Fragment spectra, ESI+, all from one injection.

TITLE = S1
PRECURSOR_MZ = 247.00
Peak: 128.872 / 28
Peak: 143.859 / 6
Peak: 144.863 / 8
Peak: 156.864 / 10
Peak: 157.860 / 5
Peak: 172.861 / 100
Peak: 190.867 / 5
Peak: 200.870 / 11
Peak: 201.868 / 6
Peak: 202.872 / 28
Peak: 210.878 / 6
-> Reads as inorganic or metal-containing ion. The spectrum may be mixed. Elutes at 1199 s.

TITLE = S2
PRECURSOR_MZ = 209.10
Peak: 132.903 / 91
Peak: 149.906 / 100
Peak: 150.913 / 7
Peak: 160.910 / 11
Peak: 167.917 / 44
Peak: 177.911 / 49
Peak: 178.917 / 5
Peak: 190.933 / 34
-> Reads as inorganic or metal-containing ion. Elutes at 1199 s.

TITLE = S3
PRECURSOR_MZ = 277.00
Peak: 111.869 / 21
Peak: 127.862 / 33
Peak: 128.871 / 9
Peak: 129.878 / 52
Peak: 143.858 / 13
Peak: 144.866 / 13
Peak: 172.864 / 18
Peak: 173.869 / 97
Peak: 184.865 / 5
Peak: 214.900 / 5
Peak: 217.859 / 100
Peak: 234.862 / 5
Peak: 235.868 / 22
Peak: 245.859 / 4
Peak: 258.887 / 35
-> Reads as inorganic or metal-containing ion. Elutes at 1198 s.

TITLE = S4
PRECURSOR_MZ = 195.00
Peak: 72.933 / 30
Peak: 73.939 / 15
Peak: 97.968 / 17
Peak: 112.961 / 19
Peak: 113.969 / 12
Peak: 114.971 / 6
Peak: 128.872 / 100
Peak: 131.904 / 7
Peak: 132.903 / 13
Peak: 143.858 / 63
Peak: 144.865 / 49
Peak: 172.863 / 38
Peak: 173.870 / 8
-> Reads as inorganic or metal-containing ion. Elutes at 1199 s.

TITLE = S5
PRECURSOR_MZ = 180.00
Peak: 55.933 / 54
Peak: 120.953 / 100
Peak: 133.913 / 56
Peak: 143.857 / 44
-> Reads as inorganic or metal-containing ion. A better scan would help confirm this. Elutes at 1198 s.

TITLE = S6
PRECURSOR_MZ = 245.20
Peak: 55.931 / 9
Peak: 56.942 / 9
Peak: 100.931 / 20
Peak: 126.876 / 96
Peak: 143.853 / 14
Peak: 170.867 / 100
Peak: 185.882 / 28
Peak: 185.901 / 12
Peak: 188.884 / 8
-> Reads as inorganic or metal-containing ion. Elutes at 1199 s.

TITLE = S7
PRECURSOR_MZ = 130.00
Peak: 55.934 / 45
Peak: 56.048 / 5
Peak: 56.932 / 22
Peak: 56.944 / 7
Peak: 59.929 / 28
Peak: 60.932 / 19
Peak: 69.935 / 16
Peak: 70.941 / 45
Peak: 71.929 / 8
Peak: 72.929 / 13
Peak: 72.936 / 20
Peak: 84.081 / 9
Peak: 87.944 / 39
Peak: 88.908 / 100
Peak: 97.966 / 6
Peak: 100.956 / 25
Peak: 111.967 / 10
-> Reads as inorganic or metal-containing ion. Elutes at 1198 s.

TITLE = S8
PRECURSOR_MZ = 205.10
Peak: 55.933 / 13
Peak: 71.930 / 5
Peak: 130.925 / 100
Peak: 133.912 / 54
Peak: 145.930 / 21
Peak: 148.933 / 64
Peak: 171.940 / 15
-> Reads as inorganic or metal-containing ion. A better scan would help confirm this. Elutes at 1198 s.

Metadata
Organism: Mus musculus
Acquired on: ABI Sciex 5600 TripleTOF
Sample metadata: treatment: none (chow diet); material: serum; genotype: Ahr knockout (Ahr-/-); chromatography: Reversed phase; ACQUITY UPLC BEH C18 (100 x 2.1mm,1.7um)
Data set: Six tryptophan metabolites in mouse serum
